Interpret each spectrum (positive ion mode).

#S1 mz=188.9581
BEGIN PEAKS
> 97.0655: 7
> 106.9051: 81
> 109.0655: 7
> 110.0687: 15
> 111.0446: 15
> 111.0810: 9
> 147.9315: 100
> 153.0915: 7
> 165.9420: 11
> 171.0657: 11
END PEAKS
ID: Not annotated. Observed at 9.9 min.

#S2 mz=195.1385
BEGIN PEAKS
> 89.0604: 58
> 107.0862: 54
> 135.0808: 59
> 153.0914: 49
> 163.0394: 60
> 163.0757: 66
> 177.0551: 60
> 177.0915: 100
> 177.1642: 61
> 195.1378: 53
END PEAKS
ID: Composition C12H19O2+; not identified further. Estimated probability 1.00. Observed at 9.6 min.
Peak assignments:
  m/z 195.1378 C12H19O2+ (precursor)
  m/z 153.0914 C9H13O2+
  m/z 135.0808 C9H11O+
  m/z 107.0862 C8H11+

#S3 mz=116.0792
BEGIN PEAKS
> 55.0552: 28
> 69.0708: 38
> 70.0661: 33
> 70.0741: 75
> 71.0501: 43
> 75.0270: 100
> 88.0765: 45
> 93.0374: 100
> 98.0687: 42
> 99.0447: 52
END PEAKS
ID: Mass differences fit H2O to 98.0687, CH2O2 to 70.0741. Observed at 9.5 min.

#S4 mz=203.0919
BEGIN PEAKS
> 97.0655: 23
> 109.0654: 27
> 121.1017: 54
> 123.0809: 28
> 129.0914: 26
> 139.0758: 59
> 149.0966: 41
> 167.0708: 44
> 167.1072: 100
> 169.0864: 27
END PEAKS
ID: Ion formula probably C9H15O5+. Estimated probability 0.79. Observed at 9.8 min.
Peak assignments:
  m/z 167.0708 C9H11O3+
  m/z 139.0758 C8H11O2+
  m/z 129.0914 C7H13O2+
  m/z 123.0809 C8H11O+
  m/z 109.0654 C7H9O+
  m/z 97.0655 C6H9O+

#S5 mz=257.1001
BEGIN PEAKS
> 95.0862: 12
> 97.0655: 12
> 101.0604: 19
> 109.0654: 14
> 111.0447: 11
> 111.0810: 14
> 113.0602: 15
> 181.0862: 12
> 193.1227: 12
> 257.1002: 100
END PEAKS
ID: Ion formula probably C10H18NaO6+. Another ion of the same compound would help confirm this. Estimated probability 0.82. Observed at 9.9 min.
Peak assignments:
  m/z 257.1002 C10H18NaO6+ (precursor)
  m/z 181.0862 C10H13O3+
  m/z 113.0602 C6H9O2+
  m/z 111.0810 C7H11O+
  m/z 111.0447 C6H7O2+
  m/z 109.0654 C7H9O+
  m/z 101.0604 C5H9O2+
  m/z 97.0655 C6H9O+
  m/z 95.0862 C7H11+

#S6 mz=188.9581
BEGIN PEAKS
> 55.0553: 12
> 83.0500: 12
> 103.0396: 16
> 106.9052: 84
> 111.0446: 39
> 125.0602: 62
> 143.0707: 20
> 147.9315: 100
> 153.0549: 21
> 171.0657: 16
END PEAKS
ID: No confident match or formula. Observed at 9.3 min.

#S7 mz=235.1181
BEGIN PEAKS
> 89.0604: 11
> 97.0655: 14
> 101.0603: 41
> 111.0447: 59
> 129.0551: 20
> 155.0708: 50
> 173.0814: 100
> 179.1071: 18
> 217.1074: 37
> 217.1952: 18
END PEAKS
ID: Tentatively 6-[2-(2-hydroxyethoxy)ethoxy]-6-oxohexanoic acid, O=C(O)CCCCC(=O)OCCOCCO (C10H18O6, [M+H]+). Estimated probability 0.50. Observed at 9.9 min.
Peak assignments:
  m/z 217.1074 C10H17O5+
  m/z 173.0814 C8H13O4+
  m/z 155.0708 C8H11O3+
  m/z 129.0551 C6H9O3+
  m/z 111.0447 C6H7O2+
  m/z 101.0603 C5H9O2+
  m/z 97.0655 C6H9O+
  m/z 89.0604 C4H9O2+
Chance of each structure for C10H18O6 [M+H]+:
  6-[2-(2-hydroxyethoxy)ethoxy]-6-oxohexanoic acid, O=C(O)CCCCC(=O)OCCOCCO: 0.50
  bis(2-hydroxyethyl) hexanedioate, O=C(CCCCC(=O)OCCO)OCCO: 0.18
  something else: 0.32

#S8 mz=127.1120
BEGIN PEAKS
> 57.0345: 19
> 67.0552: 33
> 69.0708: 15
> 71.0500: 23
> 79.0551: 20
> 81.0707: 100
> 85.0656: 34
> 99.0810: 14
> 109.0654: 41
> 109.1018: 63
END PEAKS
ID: C8H15O+; most likely C8H14O as [M+H]+. No structure assigned. Estimated probability 0.86. Observed at 9.2 min.
Peak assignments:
  m/z 109.1018 C8H13+
  m/z 99.0810 C6H11O+
  m/z 85.0656 C5H9O+
  m/z 81.0707 C6H9+
  m/z 79.0551 C6H7+
  m/z 71.0500 C4H7O+
  m/z 69.0708 C5H9+
  m/z 67.0552 C5H7+
  m/z 57.0345 C3H5O+

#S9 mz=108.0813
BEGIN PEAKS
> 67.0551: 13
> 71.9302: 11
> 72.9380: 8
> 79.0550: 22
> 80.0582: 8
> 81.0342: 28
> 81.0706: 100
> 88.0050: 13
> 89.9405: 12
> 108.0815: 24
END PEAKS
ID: Ion formula probably C7H10N+. The call may need more than this one scan. Estimated probability 0.84. Observed at 9.3 min.
Peak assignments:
  m/z 108.0815 C7H10N+ (precursor)
  m/z 81.0706 C6H9+
  m/z 79.0550 C6H7+
  m/z 67.0551 C5H7+

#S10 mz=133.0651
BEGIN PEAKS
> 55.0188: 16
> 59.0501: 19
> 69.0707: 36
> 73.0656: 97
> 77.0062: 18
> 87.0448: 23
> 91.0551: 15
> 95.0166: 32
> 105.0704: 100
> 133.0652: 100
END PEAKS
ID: Composition C9H9O+; not identified further. Observed at 9.0 min.

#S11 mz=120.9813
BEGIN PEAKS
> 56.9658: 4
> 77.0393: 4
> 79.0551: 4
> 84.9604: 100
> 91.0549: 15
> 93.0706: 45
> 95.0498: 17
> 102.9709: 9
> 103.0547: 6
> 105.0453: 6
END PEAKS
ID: Likely inorganic or metal-containing ion. Estimated probability 0.80. Observed at 9.4 min.

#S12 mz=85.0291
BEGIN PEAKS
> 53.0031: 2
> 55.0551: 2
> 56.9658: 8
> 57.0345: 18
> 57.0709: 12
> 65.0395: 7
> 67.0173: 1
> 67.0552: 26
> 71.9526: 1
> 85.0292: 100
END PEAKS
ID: C4H5O2+; most likely C4H4O2 as [M+H]+. No structure assigned. Observed at 9.0 min.

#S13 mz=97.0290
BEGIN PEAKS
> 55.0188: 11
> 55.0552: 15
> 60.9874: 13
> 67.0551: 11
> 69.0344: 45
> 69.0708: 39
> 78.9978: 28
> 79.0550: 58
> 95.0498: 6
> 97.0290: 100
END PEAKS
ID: Composition C5H5O2+; not identified further. Observed at 9.9 min.

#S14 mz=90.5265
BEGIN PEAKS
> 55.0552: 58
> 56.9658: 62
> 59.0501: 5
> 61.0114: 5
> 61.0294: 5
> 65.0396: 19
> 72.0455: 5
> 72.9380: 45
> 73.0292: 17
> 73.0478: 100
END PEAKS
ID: No annotation. Observed at 9.6 min.

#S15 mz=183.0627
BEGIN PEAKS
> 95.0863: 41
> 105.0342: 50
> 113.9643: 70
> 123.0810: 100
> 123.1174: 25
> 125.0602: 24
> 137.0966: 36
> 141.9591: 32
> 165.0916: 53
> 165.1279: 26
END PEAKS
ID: No confident match or formula. Observed at 9.9 min.

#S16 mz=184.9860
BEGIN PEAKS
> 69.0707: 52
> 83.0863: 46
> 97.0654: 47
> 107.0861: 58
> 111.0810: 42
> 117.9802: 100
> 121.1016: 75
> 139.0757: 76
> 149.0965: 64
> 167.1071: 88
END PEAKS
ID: Unassigned. Observed at 9.9 min.

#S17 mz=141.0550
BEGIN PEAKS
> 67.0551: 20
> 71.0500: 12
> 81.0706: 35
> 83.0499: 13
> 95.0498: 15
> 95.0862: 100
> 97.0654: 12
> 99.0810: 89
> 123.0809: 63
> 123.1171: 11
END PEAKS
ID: Composition C7H9O3+; not identified further. Much of the strong signal is not assigned to this ion. Observed at 9.2 min.

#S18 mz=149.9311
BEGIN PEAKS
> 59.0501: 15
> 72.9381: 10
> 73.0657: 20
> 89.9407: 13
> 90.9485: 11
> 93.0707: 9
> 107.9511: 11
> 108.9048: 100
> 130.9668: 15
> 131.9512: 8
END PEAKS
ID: Likely inorganic or metal-containing ion. Estimated probability 0.80. Observed at 9.1 min.

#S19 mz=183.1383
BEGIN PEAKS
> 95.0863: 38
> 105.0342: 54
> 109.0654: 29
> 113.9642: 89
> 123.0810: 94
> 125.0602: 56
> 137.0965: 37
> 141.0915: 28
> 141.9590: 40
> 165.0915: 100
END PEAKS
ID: C11H19O2+; most likely C11H18O2 as [M+H]+. No structure assigned. Estimated probability 0.71. Observed at 9.9 min.
Peak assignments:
  m/z 141.0915 C8H13O2+
  m/z 137.0965 C9H13O+
  m/z 125.0602 C7H9O2+
  m/z 123.0810 C8H11O+
  m/z 109.0654 C7H9O+
  m/z 95.0863 C7H11+

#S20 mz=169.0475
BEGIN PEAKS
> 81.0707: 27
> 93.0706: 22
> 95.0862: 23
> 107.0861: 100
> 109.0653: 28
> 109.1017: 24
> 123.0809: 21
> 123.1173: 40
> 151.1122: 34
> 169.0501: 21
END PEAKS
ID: Composition C6H10NaO4+; not identified further. Another ion of the same compound would help confirm this. Much of the strong signal is not assigned to this ion. Observed at 9.0 min.

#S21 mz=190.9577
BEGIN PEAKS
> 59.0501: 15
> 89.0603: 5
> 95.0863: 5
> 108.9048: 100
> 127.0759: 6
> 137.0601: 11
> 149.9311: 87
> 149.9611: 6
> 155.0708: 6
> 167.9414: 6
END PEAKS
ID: Unknown. Observed at 9.2 min.

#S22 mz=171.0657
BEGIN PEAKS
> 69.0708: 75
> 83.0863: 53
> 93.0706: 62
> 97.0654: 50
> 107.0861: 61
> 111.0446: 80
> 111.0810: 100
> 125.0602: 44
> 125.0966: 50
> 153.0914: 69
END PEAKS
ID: C8H11O4+; most likely C8H10O4 as [M+H]+. No structure assigned. Estimated probability 0.74. Observed at 9.2 min.
Peak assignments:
  m/z 125.0602 C7H9O2+
  m/z 111.0446 C6H7O2+
  m/z 97.0654 C6H9O+
  m/z 93.0706 C7H9+
  m/z 83.0863 C6H11+
  m/z 69.0708 C5H9+

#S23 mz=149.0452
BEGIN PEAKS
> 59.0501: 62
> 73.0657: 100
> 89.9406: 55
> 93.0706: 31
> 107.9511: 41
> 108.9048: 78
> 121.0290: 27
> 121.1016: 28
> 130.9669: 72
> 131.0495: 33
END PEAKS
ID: Fragments with one fitting formula: 73.0657 C4H9O+, 59.0501 C3H7O+. Observed at 10.0 min.

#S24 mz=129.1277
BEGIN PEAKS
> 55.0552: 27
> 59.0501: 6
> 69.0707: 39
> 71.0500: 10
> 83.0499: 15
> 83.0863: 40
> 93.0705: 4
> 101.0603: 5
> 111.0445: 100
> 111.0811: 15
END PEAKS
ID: C8H17O+; most likely C8H16O as [M+H]+. No structure assigned. Much of the strong signal is not assigned to this ion. Observed at 9.2 min.

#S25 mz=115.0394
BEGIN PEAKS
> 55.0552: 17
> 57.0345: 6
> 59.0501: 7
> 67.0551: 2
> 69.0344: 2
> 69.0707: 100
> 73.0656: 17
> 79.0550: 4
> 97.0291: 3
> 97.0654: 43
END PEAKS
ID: Composition C5H7O3+; not identified further. May be an in-source fragment. Much of the strong signal is not assigned to this ion. Observed at 9.4 min.

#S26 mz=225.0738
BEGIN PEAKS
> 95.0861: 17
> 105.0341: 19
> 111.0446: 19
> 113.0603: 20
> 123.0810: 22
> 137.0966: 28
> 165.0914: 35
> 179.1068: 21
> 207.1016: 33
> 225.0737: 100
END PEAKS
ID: Ion formula probably C9H14NaO5+. Estimated probability 0.54. Observed at 9.8 min.
Peak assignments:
  m/z 225.0737 C9H14NaO5+ (precursor)
  m/z 123.0810 C8H11O+
  m/z 113.0603 C6H9O2+
  m/z 111.0446 C6H7O2+
  m/z 105.0341 C7H5O+
  m/z 95.0861 C7H11+

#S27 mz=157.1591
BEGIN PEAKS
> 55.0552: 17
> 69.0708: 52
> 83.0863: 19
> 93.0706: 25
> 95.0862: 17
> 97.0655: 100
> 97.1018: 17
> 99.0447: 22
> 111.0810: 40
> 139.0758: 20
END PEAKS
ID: Composition C10H21O+; not identified further. Much of the strong signal is not assigned to this ion. Observed at 9.9 min.

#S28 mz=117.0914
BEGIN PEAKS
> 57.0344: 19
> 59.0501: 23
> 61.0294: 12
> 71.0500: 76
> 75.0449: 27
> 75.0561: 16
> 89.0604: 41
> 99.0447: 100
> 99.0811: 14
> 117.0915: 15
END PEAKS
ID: Ion formula probably C6H13O2+. Another ion of the same compound would help confirm this. Estimated probability 0.90. Observed at 9.4 min.
Peak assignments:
  m/z 117.0915 C6H13O2+ (precursor)
  m/z 99.0811 C6H11O+
  m/z 89.0604 C4H9O2+
  m/z 75.0449 C3H7O2+
  m/z 71.0500 C4H7O+
  m/z 61.0294 C2H5O2+
  m/z 59.0501 C3H7O+
  m/z 57.0344 C3H5O+

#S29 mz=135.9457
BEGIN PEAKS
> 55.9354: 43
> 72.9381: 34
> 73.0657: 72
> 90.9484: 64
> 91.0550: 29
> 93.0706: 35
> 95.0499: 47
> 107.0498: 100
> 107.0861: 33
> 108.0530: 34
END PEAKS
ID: Unknown. Observed at 9.9 min.

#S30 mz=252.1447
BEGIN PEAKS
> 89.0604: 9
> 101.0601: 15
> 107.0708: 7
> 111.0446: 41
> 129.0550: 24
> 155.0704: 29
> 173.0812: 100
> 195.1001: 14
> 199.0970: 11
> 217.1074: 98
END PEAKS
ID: Tentatively 6-[2-(2-hydroxyethoxy)ethoxy]-6-oxohexanoic acid, O=C(O)CCCCC(=O)OCCOCCO (C10H18O6, [M+NH4]+). Estimated probability 0.62. Observed at 9.9 min.
Peak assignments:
  m/z 217.1074 C10H17O5+
  m/z 199.0970 C10H15O4+
  m/z 173.0812 C8H13O4+
  m/z 155.0704 C8H11O3+
  m/z 129.0550 C6H9O3+
  m/z 111.0446 C6H7O2+
  m/z 107.0708 C4H11O3+
  m/z 101.0601 C5H9O2+
  m/z 89.0604 C4H9O2+
Chance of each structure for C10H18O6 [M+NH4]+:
  6-[2-(2-hydroxyethoxy)ethoxy]-6-oxohexanoic acid, O=C(O)CCCCC(=O)OCCOCCO: 0.62
  bis(2-hydroxyethyl) hexanedioate, O=C(CCCCC(=O)OCCO)OCCO: 0.15
  something else: 0.23

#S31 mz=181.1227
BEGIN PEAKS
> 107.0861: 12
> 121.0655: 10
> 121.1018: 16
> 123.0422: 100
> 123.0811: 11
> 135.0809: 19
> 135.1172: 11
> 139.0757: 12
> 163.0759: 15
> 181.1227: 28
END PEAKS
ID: Composition C11H17O2+; not identified further. Observed at 9.6 min.

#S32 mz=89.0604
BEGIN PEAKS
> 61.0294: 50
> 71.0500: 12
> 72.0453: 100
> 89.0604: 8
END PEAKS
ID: C4H9O2+; most likely C4H8O2 as [M+H]+. No structure assigned. Much of the strong signal is not assigned to this ion. Observed at 8.9 min.

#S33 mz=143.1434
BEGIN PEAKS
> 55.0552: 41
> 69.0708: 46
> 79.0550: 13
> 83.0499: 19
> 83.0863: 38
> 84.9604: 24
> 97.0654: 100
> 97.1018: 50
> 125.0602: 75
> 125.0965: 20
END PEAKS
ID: C9H19O+; most likely C9H18O as [M+H]+. No structure assigned. Much of the strong signal is not assigned to this ion. Observed at 9.8 min.

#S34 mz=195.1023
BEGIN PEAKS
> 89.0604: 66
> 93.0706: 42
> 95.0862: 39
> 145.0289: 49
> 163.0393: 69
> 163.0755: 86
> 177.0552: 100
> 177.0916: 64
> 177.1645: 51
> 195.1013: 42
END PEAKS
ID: Composition C11H15O3+; not identified further. Estimated probability 0.99. Observed at 9.2 min.
Peak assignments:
  m/z 195.1013 C11H15O3+ (precursor)
  m/z 177.0916 C11H13O2+
  m/z 163.0755 C10H11O2+
  m/z 95.0862 C7H11+
  m/z 93.0706 C7H9+

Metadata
Source given for the study: C57BL/6
Acquired on: Q-Exactive
Study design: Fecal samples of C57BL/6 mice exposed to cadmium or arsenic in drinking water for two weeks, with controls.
Sample metadata: method: nanoLC Q-Exactive positive DDA
Project: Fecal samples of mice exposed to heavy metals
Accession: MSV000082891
